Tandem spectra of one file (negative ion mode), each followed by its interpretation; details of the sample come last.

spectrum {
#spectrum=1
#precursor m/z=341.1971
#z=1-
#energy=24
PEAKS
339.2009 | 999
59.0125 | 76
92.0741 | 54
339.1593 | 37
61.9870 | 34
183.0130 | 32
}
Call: Ion formula probably C19H31O3S-. The selected precursor is its M+2 isotope peak. The spectrum may be mixed. Retention 903 s.

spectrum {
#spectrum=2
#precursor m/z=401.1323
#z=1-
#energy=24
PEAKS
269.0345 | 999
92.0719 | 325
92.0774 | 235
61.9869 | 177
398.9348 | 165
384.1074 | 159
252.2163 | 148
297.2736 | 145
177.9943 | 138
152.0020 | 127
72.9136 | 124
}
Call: Losses from the precursor: NH3 to 384.1074. Candidate ion formulas, none certain: C17H26N2O5PS- (62% of fragment height). Retention 854 s.

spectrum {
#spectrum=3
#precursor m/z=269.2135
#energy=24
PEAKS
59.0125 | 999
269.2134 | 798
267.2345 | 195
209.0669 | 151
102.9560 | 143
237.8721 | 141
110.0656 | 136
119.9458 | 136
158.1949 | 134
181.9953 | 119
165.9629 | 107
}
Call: Candidate ion formulas, none certain: C16H29O3- (23% of fragment height). The spectrum may be mixed. Retention 910 s.

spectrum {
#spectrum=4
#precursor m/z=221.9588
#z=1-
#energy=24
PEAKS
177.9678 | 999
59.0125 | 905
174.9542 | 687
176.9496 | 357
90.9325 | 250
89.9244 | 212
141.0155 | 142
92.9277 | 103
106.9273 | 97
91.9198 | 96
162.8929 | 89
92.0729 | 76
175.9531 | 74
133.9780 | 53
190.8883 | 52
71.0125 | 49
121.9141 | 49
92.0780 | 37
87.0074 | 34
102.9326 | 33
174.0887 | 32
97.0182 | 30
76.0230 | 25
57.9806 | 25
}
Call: Likely inorganic or metal-containing ion. Retention 920 s.

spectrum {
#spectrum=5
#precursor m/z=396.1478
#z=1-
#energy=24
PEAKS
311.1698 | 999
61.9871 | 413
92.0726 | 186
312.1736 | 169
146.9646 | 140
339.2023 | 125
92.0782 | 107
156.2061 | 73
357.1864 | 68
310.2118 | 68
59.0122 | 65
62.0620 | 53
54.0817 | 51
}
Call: Unassigned. The spectrum may be mixed. Retention 883 s.

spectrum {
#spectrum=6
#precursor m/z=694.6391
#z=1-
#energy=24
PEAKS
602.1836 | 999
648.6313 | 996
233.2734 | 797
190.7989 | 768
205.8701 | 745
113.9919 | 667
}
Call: Losses from the precursor: CH2O2 to 648.6313. Ion formula probably C43H84NO5-. This scan alone may not settle the call. Some main peaks are unassigned, so the spectrum may be mixed. Retention 916 s.

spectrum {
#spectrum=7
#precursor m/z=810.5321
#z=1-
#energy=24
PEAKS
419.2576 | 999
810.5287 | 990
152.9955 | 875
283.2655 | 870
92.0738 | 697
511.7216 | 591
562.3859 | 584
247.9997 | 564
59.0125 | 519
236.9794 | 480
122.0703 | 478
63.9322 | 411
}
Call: Ion formula probably C44H77NO10P-. Retention 920 s.

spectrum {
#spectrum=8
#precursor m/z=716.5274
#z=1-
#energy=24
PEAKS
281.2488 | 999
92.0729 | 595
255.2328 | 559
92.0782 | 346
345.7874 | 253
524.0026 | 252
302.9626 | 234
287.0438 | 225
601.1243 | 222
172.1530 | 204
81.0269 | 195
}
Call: Ion formula probably C39H75NO8P-. Retention 836 s.

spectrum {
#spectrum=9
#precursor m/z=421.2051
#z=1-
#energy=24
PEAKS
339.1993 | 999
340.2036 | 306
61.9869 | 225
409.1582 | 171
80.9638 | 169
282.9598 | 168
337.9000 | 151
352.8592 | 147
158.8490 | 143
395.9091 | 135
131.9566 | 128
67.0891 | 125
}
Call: Candidate ion formulas, none certain: C26H29O5- (28% of fragment height). Retention 909 s.

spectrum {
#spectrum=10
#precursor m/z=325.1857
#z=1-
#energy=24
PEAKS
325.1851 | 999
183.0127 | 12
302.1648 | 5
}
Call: Ion C18H29O3S-, likely [M-H]- of C18H30O3S; structure open. This scan alone may not settle the call. Retention 910 s.
Chance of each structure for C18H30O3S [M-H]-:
4-dodecan-3-ylbenzenesulfonic acid, CCCCCCCCCC(CC)c1ccc(S(=O)(=O)O)cc1 0.15
2-dodecylbenzenesulfonic acid, CCCCCCCCCCCCc1ccccc1S(=O)(=O)O 0.07
4-dodecan-6-ylbenzenesulfonic acid, CCCCCCC(CCCCC)c1ccc(S(=O)(=O)O)cc1 0.07
4-dodecan-5-ylbenzenesulfonic acid, CCCCCCCC(CCCC)c1ccc(S(=O)(=O)O)cc1 0.06
Dodecylbenzenesulfonic acid, CCCCCCCCCCCCc1ccc(S(=O)(=O)O)cc1 0.05
something else 0.60

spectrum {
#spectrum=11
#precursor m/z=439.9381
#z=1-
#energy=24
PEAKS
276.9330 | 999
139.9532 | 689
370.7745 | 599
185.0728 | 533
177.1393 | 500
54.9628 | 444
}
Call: Likely inorganic or metal-containing ion. Retention 920 s.

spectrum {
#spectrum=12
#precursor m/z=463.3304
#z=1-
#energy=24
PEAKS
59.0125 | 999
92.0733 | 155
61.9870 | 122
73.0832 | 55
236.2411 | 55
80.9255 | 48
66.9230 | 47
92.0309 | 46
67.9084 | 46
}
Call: No confident match or formula. Retention 913 s.

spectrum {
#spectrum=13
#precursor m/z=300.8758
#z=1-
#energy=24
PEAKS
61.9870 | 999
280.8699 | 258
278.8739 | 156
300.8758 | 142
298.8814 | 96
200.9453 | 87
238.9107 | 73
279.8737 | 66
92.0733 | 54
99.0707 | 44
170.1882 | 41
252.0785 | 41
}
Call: Likely inorganic or metal-containing ion. Retention 921 s.

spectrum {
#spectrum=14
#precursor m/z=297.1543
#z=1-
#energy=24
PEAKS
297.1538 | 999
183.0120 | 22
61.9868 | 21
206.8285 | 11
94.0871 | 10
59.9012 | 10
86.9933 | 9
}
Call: Composition C16H25O3S-; not identified further. This scan alone may not settle the call. Retention 903 s.

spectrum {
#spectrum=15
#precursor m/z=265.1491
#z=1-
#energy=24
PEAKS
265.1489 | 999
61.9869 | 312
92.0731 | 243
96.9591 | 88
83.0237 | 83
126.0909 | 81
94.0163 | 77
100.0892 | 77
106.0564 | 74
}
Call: Composition C12H25O4S-; not identified further. This scan alone may not settle the call. Retention 833 s.

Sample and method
Organism or sample type: Homo sapiens
Mass spectrometer: Thermo Q Exactive Orbitrap
Preparation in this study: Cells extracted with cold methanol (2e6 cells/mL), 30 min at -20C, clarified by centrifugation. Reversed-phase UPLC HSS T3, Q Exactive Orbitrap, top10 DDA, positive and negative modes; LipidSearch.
Sample: strain: K562; material: cultured cells; genotype: IFITM3 overexpression; chromatography: Reversed phase; ACQUITY UPLC HSS T3 (150 x 2.1mm,1.8um); group: K562 Oe-IFITM3
Data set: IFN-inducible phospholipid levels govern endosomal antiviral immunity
